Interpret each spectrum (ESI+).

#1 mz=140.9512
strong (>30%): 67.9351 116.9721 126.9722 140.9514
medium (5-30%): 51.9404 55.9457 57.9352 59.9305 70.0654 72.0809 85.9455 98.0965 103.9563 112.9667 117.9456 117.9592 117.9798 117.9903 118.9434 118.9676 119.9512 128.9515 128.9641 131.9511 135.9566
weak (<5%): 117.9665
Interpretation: Reads as inorganic or metal-containing ion. It comes off at 32 s.

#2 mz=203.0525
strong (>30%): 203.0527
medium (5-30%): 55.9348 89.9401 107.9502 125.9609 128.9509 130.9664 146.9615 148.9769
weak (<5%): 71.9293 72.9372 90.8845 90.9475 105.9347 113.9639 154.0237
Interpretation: Reads as inorganic or metal-containing ion. It comes off at 110 s.

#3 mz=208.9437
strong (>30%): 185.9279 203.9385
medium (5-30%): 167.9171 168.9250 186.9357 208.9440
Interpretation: Reads as inorganic or metal-containing ion. It comes off at 32 s.

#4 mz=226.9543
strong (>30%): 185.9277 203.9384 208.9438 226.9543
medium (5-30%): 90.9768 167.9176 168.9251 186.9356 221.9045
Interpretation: Reads as inorganic or metal-containing ion. It comes off at 35 s.

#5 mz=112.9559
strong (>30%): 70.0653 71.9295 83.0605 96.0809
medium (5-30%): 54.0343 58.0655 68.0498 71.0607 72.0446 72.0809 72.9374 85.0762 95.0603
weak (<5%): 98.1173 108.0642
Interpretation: Reads as inorganic or metal-containing ion. A better scan would help confirm this. It comes off at 32 s.

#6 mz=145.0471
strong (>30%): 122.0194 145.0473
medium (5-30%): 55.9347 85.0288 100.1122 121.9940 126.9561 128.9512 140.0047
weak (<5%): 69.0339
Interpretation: Ion formula C4H10NaO4+; adduct and structure open. A better scan would help confirm this. It comes off at 107 s.

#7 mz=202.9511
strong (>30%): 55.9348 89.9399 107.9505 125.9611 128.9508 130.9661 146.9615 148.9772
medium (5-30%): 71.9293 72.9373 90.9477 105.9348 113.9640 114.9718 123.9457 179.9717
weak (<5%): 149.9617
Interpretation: Reads as inorganic or metal-containing ion. It comes off at 41 s.

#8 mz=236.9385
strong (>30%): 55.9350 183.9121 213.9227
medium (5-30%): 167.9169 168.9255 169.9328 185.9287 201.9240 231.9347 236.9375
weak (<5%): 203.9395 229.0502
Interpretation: Reads as inorganic or metal-containing ion. It comes off at 32 s.

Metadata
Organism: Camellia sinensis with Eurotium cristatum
Setting: 27 C fermentation temperature
Medium: 26% initial moisture
Time: day 3
Study: Chinese Hunan Fuzhuan brick tea project datasets
Keywords: dark tea, solid fermentation, Fuzhuan brick tea
